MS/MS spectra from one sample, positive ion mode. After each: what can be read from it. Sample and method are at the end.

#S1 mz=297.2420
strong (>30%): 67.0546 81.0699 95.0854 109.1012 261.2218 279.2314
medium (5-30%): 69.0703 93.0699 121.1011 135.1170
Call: A weak lead: FA 18:1;O2, C18H34O4, [M+H-H2O]+. (p = 0.54). Eluted at 4.4 min.
Assigned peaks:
- 67.0546: C5H7+
- 69.0703: C5H9+
- 81.0699: C6H9+
- 93.0699: C7H9+
- 95.0854: C7H11+
- 109.1012: C8H13+
- 121.1011: C9H13+
- 135.1170: C10H15+
- 261.2218: C18H29O+ loss of 2 H2O
- 279.2314: C18H31O2+ loss of H2O

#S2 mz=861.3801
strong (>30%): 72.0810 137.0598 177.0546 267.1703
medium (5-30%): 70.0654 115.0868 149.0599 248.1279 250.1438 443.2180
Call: Low-mass fragments fit 137.0598 C8H9O2+, 115.0868 C5H11N2O+, 72.0810 C4H10N+, 70.0654 C4H8N+. Possible markers: 70.0654 (proline immonium). Eluted at 4.7 min.

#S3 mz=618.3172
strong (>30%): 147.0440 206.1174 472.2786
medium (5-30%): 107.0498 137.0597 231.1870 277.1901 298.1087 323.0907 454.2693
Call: Best ion formula, uncertain: C35H44N3O7+. (p = 0.56). Eluted at 4.0 min.
Assigned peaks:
- 107.0498: C7H7O+
- 137.0597: C8H9O2+
- 147.0440: C9H7O2+
- 206.1174: C12H16NO2+
- 277.1901: C16H25N2O2+
- 323.0907: C19H15O5+
- 454.2693: C26H36N3O4+

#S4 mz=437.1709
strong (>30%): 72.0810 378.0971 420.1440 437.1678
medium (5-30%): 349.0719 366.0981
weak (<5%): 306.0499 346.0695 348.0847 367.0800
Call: Ranked ion formulas (unconfirmed): C24H25N2O6+ (66% of fragment height); C19H30N2NaO6S+ (77% of fragment height); C22H27ClN4NaO2+ (75% of fragment height). Assuming C24H25N2O6+: fragment formulas: 420.1440 C24H22NO6+, 378.0971 C21H16NO6+, 366.0981 C20H16NO6+, 72.0810 C4H10N+. Mass differences fit NH3 to 420.1440, C3H9N to 378.0971. Eluted at 3.5 min.

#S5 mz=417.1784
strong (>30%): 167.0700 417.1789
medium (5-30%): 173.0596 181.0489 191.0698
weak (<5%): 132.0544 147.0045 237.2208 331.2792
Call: Best ion formula, uncertain: C23H26N2NaO4+. (p = 0.75). Eluted at 4.4 min.
Assigned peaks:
- 147.0045: C6H4NaO3+
- 167.0700: C9H11O3+
- 173.0596: C11H9O2+
- 181.0489: C9H9O4+
- 191.0698: C11H11O3+
- 417.1789: C23H26N2NaO4+ precursor

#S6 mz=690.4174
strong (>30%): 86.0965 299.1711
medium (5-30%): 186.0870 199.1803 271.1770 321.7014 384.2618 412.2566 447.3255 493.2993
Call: Low-mass fragments fit 86.0965 C5H12N+. Possible markers: 86.0965 (leucine or isoleucine immonium). Eluted at 3.7 min.

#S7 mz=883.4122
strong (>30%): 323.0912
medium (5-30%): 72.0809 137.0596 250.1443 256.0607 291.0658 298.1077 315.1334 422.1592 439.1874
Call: Low-mass fragments fit 137.0596 C8H9O2+, 72.0809 C4H10N+. Eluted at 4.0 min.

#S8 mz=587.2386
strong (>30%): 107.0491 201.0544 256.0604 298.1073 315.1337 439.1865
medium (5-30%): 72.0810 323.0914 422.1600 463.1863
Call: Ranked ion formulas (unconfirmed): C33H35N2O8+ (96% of fragment height). Low-mass fragments fit 107.0491 C7H7O+, 72.0810 C4H10N+. Eluted at 4.1 min.

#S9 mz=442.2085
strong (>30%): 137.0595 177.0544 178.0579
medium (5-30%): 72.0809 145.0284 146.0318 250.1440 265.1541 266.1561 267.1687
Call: Low-mass fragments fit 72.0809 C4H10N+. Eluted at 4.1 min.

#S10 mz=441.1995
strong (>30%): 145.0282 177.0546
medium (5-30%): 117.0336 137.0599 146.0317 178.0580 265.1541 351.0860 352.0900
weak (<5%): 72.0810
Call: Best ion formula, uncertain: C22H30N2NaO6+. This ion alone may not settle the call. (p = 0.67). Eluted at 4.4 min.
Assigned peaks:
- 72.0810: C4H10N+
- 117.0336: C8H5O+
- 137.0599: C8H9O2+
- 145.0282: C9H5O2+
- 177.0546: C10H9O3+
- 265.1541: C14H21N2O3+

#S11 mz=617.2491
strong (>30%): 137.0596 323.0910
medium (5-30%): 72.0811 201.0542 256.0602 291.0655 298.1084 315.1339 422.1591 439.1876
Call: Likely formula C34H36N2O9 ([M+H]+, ion C34H37N2O9+). This scan alone may not settle the call. (p = 0.77). Eluted at 4.0 min.
Assigned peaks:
- 72.0811: C4H10N+
- 137.0596: C8H9O2+
- 201.0542: C12H9O3+
- 256.0602: C14H10NO4+
- 291.0655: C18H11O4+
- 315.1339: C17H19N2O4+
- 323.0910: C19H15O5+
- 422.1591: C24H24NO6+

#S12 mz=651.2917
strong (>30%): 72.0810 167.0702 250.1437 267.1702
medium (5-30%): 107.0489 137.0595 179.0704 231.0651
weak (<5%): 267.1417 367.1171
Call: Best ion formula, uncertain: C35H43N2O10+. (p = 0.69). Eluted at 3.6 min.
Assigned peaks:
- 72.0810: C4H10N+
- 107.0489: C7H7O+
- 137.0595: C8H9O2+
- 167.0702: C9H11O3+
- 179.0704: C10H11O3+
- 231.0651: C13H11O4+
- 250.1437: C14H20NO3+
- 267.1702: C14H23N2O3+
- 367.1171: C21H19O6+

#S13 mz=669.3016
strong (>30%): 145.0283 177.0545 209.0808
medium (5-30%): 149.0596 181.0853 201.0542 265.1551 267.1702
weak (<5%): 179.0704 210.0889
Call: Best ion formula, uncertain: C35H45N2O11+. (p = 0.78). Eluted at 3.6 min.
Assigned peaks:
- 145.0283: C9H5O2+
- 149.0596: C9H9O2+
- 177.0545: C10H9O3+
- 179.0704: C10H11O3+
- 181.0853: C10H13O3+
- 201.0542: C12H9O3+
- 209.0808: C11H13O4+
- 265.1551: C14H21N2O3+
- 267.1702: C14H23N2O3+

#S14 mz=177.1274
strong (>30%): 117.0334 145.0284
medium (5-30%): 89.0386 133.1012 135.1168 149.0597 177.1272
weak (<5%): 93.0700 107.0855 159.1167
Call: Ion formula C12H17O+; adduct and structure open. Much of the strong signal is not assigned to this ion. Eluted at 3.9 min.

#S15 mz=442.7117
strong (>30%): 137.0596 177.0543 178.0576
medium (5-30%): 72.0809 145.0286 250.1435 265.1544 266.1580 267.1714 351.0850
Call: Low-mass fragments fit 137.0596 C8H9O2+, 72.0809 C4H10N+. Eluted at 4.0 min.

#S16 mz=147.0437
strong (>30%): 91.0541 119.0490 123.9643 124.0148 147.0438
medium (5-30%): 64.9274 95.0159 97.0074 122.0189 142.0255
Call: Ion formula C9H7O2+; adduct and structure open. Eluted at 4.0 min.

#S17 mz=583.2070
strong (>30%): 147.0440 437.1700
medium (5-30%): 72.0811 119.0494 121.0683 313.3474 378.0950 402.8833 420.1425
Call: Best ion formula, uncertain: C33H31N2O8+. (p = 0.51). Eluted at 4.7 min.
Assigned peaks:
- 72.0811: C4H10N+
- 119.0494: C8H7O+
- 147.0440: C9H7O2+
- 437.1700: C24H25N2O6+

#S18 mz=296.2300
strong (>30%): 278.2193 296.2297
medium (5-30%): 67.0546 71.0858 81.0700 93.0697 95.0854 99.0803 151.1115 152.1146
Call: Ion formula C18H31O3+; adduct and structure open. The selected precursor is its M+1 isotope peak. (p = 0.98). Eluted at 4.7 min.

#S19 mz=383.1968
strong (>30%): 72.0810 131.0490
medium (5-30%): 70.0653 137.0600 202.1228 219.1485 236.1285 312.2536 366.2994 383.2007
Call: Likely formula C22H26N2O4 ([M+H]+, ion C22H27N2O4+). (p = 0.76). Eluted at 3.9 min.
Structure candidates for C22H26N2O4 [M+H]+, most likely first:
- 2,6-bis[2-(dimethylamino)ethoxy]anthracene-9,10-dione, CN(C)CCOc1ccc2c(c1)C(=O)c1ccc(OCCN(C)C)cc1C2=O 0.28
- something else 0.72
Assigned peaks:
- 70.0653: C4H8N+
- 72.0810: C4H10N+
- 131.0490: C9H7O+
- 137.0600: C8H9O2+
- 202.1228: C13H16NO+
- 219.1485: C13H19N2O+
- 236.1285: C13H18NO3+
- 383.2007: C22H27N2O4+ precursor

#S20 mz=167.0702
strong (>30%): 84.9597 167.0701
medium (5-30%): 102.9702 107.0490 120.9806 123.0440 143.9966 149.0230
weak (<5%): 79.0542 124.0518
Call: Ion formula C9H11O3+; adduct and structure open. This scan alone may not settle the call. Much of the strong signal is not assigned to this ion. Eluted at 4.2 min.

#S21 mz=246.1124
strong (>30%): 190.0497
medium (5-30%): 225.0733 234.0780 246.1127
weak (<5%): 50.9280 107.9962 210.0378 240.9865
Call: Best ion formula, uncertain: C14H16NO3+. (p = 0.87). Eluted at 3.8 min.
Assigned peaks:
- 190.0497: C10H8NO3+ loss of C4H8
- 246.1127: C14H16NO3+ precursor

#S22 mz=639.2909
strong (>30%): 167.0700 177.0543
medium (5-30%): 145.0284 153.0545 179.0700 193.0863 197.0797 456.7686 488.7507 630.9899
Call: Best ion formula, uncertain: C34H43N2O10+. (p = 0.67). Eluted at 3.8 min.
Assigned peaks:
- 145.0284: C9H5O2+
- 153.0545: C8H9O3+
- 167.0700: C9H11O3+
- 177.0543: C10H9O3+
- 179.0700: C10H11O3+
- 193.0863: C11H13O3+
- 197.0797: C10H13O4+

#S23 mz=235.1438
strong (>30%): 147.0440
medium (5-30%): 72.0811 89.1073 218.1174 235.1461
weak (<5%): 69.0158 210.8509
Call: Likely Coumaroyl putrescin, NCCCCNC(=O)C=Cc1ccc(O)cc1 or a close isomer (C13H18N2O2, [M+H]+). Class: Cinnamic acids and derivatives. (p = 0.83). Eluted at 3.8 min.
Structure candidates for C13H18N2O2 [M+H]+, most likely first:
- Coumaroyl putrescin, NCCCCNC(=O)C=Cc1ccc(O)cc1 0.45
- something else 0.55
Assigned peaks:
- 72.0811: C4H10N+
- 89.1073: C4H13N2+
- 147.0440: C9H7O2+ loss of C4H12N2
- 218.1174: C13H16NO2+ loss of NH3
- 235.1461: C13H19N2O2+ precursor

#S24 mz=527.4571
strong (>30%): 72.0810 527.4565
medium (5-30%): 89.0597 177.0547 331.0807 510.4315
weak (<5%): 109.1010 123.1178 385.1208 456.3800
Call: Best ion formula, uncertain: C34H59N2O2+. (p = 0.86). Eluted at 4.4 min.
Assigned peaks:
- 72.0810: C4H10N+
- 510.4315: C34H56NO2+ loss of NH3
- 527.4565: C34H59N2O2+ precursor

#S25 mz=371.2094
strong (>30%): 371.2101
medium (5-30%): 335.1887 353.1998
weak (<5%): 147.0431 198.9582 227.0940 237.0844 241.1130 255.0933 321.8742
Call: Ranked ion formulas (unconfirmed): C19H32ClN2O3+ (45% of fragment height). Mass differences fit H2O to 353.1998, 2 H2O to 335.1887. Eluted at 4.6 min.

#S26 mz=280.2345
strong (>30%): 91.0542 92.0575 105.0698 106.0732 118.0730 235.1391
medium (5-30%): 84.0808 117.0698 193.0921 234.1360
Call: Low-mass fragments fit 84.0808 C5H10N+. Possible markers: 84.0808 (lysine or pipecolate immonium). Eluted at 4.4 min.

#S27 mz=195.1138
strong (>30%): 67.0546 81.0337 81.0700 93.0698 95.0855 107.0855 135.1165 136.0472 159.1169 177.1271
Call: Low-mass fragments fit 159.1169 C12H15+, 107.0855 C8H11+, 95.0855 C7H11+, 93.0698 C7H9+, 81.0700 C6H9+, 81.0337 C5H5O+, 67.0546 C5H7+. Eluted at 4.6 min.

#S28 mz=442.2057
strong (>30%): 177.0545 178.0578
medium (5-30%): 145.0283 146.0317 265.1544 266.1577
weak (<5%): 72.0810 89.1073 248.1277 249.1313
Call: Likely Diferuloyl putrescine, COc1cc(C=CC(=O)NCCCCNC(=O)C=Cc2ccc(O)c(OC)c2)ccc1O (C24H28N2O6, [M+H]+). The selected precursor is its M+1 isotope peak. (p = 0.75). Eluted at 3.7 min.

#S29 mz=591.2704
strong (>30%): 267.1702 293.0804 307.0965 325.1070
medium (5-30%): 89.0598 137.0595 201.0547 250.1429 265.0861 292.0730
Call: Low-mass fragments fit 89.0598 C4H9O2+. Eluted at 4.3 min.

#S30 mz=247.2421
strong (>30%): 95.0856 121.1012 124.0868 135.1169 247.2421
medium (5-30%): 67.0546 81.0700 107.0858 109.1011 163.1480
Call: Ion formula C18H31+; adduct and structure open. (p = 1.00). Eluted at 4.7 min.
Structure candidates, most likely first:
- octadeca-7,9,12-trien-6-ol, CCCCCC=CCC=CC=CC(O)CCCCC as [M+H-H2O]+ 0.16
- octadeca-9,12,15-trien-8-ol, CCC=CCC=CCC=CC(O)CCCCCCC as [M+H-H2O]+ 0.08
- octadeca-3,6,9,12-tetraene, CCC=CCC=CCC=CCC=CCCCCC as [M+H]+ 0.06
- something else 0.70
Assigned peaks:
- 67.0546: C5H7+
- 81.0700: C6H9+
- 95.0856: C7H11+
- 107.0858: C8H11+
- 109.1011: C8H13+
- 121.1012: C9H13+
- 135.1169: C10H15+
- 163.1480: C12H19+ loss of C6H12
- 247.2421: C18H31+ precursor

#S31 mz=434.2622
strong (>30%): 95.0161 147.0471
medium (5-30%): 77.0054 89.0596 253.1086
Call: Best ion formula, uncertain: C21H37N3NaO5+. This ion alone may not settle the call. Much of the strong signal is not assigned to this ion. Eluted at 3.6 min.

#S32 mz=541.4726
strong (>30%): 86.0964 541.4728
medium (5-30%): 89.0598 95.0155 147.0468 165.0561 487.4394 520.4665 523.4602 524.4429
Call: Best ion formula, uncertain: C35H61N2O2+. (p = 0.85). Eluted at 4.5 min.
Structure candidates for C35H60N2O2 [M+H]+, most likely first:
- C=C(C)C1CCC(C)=CC1c1c(OCCCN(CC)CC)cc(CCCCC)cc1OCCCN(CC)CC 0.16
- C=C(C)C1CCC2(C(=O)NCCCN(C)C)CCC3(C)C(CCC4C5(C)CCC(O)C(C)(C)C5CCC43C)C12 0.04
- something else 0.80
Assigned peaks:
- 86.0964: C5H12N+
- 541.4728: C35H61N2O2+ precursor

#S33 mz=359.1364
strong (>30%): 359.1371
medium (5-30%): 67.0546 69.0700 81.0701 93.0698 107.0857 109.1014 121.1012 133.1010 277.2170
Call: Likely COc1cc(C=CC(=O)NCCc2c[nH]c3ccccc23)ccc1O (C20H20N2O3, [M+Na]+). This ion alone may not settle the call. (p = 0.71). Eluted at 4.5 min.
Assigned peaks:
- 67.0546: C5H7+
- 69.0700: C5H9+
- 81.0701: C6H9+
- 93.0698: C7H9+
- 107.0857: C8H11+
- 109.1014: C8H13+
- 121.1012: C9H13+
- 133.1010: C10H13+
- 359.1371: C20H20N2NaO3+ precursor

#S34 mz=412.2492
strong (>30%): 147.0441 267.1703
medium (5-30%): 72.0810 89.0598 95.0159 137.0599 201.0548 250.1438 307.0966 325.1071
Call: Low-mass fragments fit 137.0599 C8H9O2+, 89.0598 C4H9O2+, 72.0810 C4H10N+. Eluted at 3.5 min.

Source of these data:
Source given for the study: environmental samples
MS platform: Q Exactive
Study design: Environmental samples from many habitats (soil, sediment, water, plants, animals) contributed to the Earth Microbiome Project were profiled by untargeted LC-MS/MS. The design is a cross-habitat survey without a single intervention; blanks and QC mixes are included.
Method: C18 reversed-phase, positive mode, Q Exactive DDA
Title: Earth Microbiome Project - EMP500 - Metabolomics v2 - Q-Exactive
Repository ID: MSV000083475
